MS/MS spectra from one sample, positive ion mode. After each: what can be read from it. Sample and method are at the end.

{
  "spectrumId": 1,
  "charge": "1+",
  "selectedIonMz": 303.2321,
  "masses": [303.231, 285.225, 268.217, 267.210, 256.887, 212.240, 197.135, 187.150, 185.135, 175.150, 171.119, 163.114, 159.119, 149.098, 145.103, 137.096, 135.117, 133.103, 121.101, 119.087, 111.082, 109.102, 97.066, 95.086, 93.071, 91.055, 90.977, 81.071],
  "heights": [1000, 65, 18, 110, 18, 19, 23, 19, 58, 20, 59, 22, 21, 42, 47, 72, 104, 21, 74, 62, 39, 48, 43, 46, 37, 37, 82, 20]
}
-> Composition C20H31O2+; not identified further. RT = 4.5 min

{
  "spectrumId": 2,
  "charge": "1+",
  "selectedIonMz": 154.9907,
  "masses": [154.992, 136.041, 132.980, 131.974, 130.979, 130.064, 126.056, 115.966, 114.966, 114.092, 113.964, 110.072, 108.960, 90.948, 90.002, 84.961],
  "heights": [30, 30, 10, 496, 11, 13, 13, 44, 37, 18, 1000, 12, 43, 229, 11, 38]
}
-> Likely inorganic or metal-containing ion. Estimated probability 0.80. RT = 4.5 min

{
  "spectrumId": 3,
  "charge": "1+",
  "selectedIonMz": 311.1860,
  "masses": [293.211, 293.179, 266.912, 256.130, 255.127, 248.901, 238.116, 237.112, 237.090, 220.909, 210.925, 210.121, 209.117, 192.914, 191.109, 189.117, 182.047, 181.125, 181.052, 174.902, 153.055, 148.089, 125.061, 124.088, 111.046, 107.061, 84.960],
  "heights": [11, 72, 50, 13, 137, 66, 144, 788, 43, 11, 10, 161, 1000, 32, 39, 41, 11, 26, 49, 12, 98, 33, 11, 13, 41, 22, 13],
  "ann": ["", "", "", "", "", "", "", "C13H17O4+ (C4H10O lost)", "", "", "", "", "C12H17O3+", "", "", "", "", "", "", "", "C8H9O3+", "", "", "", "", "", ""]
}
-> Tentative composition C17H27O5+. This scan alone may not settle the call. Estimated probability 0.81. RT = 4.5 min

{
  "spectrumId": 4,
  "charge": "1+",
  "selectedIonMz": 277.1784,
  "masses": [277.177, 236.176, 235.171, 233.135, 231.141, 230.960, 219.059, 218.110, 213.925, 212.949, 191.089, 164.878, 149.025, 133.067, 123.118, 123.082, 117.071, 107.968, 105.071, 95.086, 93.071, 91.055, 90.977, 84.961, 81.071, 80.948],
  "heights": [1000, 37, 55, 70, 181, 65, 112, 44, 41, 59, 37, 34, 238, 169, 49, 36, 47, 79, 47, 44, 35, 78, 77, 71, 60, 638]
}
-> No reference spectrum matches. No confident formula. Fragments with one fitting formula: 95.086 C7H11+, 93.071 C7H9+, 81.071 C6H9+. RT = 4.5 min

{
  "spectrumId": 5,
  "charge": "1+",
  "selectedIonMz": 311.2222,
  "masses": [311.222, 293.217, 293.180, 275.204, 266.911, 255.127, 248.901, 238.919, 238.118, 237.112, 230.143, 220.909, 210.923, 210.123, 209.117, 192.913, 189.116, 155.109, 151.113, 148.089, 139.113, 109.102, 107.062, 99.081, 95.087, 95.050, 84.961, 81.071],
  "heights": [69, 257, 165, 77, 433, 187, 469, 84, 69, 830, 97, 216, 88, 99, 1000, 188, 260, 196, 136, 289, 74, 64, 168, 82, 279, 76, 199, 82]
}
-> Tentative composition C18H31O4+. Some main peaks are unassigned, so the spectrum may be mixed. RT = 4.6 min

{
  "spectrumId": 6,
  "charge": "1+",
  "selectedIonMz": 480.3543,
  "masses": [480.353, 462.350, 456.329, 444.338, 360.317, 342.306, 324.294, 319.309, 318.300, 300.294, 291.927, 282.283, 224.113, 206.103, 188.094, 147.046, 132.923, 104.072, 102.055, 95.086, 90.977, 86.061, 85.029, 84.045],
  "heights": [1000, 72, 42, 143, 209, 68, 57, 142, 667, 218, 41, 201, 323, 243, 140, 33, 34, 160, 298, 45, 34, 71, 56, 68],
  "ann": ["precursor", "", "", "", "", "", "", "", "C18H40NO3+", "", "", "", "C8H18NO6+", "C8H16NO5+", "", "", "", "", "C4H8NO2+", "C7H11+", "", "C4H8NO+", "C4H5O2+", "C4H6NO+"]
}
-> Ion C24H50NO8+, likely [M+H]+ of C24H49NO8; structure open. This scan alone may not settle the call. Estimated probability 0.90. RT = 4.6 min

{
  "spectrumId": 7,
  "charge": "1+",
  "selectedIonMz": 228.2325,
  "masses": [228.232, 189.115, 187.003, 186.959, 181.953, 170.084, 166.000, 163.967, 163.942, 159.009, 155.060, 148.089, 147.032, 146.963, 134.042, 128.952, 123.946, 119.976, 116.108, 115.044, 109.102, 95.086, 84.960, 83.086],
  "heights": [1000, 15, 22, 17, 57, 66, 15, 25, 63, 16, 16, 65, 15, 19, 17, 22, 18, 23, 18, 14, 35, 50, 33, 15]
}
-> Tentative composition C14H30NO+. This scan alone may not settle the call. RT = 4.6 min

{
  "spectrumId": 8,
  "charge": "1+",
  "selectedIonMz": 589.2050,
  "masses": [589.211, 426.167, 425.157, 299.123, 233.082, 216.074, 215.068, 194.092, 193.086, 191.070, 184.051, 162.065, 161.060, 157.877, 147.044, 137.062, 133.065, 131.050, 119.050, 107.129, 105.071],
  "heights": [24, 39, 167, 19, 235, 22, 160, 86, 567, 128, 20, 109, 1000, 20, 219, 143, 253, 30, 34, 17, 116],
  "ann": ["precursor", "", "", "", "C13H13O4+", "", "C11H12NaO3+", "", "C11H13O3+", "C11H11O3+", "", "", "C10H9O2+", "", "C9H7O2+", "", "C9H9O+", "", "", "", ""]
}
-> Tentative composition C31H34NaO10+. Estimated probability 0.58. RT = 4.7 min

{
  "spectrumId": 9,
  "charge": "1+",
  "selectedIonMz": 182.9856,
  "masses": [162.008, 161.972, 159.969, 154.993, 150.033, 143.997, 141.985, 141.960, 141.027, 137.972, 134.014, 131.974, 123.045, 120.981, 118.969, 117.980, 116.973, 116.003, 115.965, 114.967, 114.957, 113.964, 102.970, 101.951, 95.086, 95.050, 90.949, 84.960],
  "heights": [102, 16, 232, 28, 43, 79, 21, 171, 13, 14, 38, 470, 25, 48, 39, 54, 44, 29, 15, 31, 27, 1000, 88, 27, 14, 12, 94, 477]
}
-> Likely inorganic or metal-containing ion. Estimated probability 0.80. RT = 4.7 min

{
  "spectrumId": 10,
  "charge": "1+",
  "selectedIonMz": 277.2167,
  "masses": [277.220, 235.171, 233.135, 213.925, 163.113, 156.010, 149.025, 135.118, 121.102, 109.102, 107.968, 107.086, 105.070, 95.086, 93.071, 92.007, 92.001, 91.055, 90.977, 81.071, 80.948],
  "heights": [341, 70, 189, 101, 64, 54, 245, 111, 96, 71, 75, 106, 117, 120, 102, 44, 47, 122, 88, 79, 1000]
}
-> Tentative composition C18H29O2+. Some main peaks are unassigned, so the spectrum may be mixed. RT = 4.7 min

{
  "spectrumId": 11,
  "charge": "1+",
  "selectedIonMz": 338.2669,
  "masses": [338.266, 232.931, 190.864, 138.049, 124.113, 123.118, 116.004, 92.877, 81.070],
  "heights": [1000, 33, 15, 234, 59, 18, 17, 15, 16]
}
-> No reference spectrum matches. No confident formula. Fragments with one fitting formula: 124.113 C8H14N+, 123.118 C9H15+, 81.070 C6H9+. RT = 4.7 min

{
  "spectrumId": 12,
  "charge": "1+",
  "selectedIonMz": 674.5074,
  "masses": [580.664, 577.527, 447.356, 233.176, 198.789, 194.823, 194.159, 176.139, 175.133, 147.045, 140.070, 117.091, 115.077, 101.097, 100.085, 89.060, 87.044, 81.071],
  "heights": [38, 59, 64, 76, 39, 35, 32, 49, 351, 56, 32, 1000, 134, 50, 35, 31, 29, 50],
  "ann": ["", "", "", "", "", "", "", "", "C9H19O3+", "", "", "C6H13O2+", "", "C6H13O+", "", "", "", "C6H9+"]
}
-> Tentatively PPG (11), CC(O)COC(C)COC(C)COC(C)COC(C)COC(C)COC(C)COC(C)COC(C)COC(C)COC(C)CO (C33H68O12, [M+NH4]+). Likely class: Organooxygen compounds. Estimated probability 0.69. RT = 4.7 min.
Ranked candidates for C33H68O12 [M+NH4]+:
PPG (11), CC(O)COC(C)COC(C)COC(C)COC(C)COC(C)COC(C)COC(C)COC(C)COC(C)COC(C)CO 0.69
something else 0.31

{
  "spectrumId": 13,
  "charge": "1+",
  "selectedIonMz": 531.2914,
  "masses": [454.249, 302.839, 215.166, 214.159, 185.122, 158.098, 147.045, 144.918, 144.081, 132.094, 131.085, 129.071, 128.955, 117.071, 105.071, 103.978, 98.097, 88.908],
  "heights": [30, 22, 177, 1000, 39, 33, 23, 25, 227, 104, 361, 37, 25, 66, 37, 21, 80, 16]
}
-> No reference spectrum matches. No confident formula. Fragments with one fitting formula: 144.081 C10H10N+, 131.085 C10H11+, 117.071 C9H9+, 98.097 C6H12N+. RT = 4.7 min

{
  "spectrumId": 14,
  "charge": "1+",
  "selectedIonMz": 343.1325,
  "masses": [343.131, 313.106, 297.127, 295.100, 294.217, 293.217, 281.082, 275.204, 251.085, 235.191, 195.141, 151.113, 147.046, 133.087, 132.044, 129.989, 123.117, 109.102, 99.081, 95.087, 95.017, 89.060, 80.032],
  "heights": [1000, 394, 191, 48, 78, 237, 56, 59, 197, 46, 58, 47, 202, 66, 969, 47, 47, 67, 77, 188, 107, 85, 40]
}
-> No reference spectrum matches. No confident formula. Precursor loses CH2O2 to 297.127. Fragments with one fitting formula: 133.087 C6H13O3+, 109.102 C8H13+, 99.081 C6H11O+, 89.060 C4H9O2+. RT = 4.7 min

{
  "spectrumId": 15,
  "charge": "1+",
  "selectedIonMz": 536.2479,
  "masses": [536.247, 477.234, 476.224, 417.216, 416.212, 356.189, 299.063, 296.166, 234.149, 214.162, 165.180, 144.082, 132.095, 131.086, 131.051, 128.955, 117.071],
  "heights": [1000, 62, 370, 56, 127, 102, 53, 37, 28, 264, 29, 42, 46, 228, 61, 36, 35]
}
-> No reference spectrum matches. No confident formula. Precursor loses C2H4O2 to 476.224. Fragments with one fitting formula: 131.086 C10H11+, 117.071 C9H9+. RT = 4.7 min

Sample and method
Species: Zea mays with Bacillus subtilis
Acquired on: Q-Exactive
Preparation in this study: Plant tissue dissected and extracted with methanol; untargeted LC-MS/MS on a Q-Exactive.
Material: corn plant tissue
Extract: methanol
Treatment: Bacillus subtilis inoculation
Dataset: Corn-Bacillus Interaction V
Keywords: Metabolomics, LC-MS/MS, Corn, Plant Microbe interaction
